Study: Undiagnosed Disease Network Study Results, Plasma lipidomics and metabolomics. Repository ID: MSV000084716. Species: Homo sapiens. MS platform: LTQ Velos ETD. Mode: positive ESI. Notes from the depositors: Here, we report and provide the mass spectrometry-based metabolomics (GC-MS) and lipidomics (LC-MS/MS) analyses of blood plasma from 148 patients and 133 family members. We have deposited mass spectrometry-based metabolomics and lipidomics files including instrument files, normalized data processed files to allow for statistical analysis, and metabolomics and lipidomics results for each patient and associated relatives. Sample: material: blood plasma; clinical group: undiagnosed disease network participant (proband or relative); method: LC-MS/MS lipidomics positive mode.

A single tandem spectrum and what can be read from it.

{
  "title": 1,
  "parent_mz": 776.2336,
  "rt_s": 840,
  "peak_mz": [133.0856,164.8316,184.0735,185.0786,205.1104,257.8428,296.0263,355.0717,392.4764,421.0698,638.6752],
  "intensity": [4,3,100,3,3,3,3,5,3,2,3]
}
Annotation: Likely siloxane background ion. This scan alone may not settle the call.
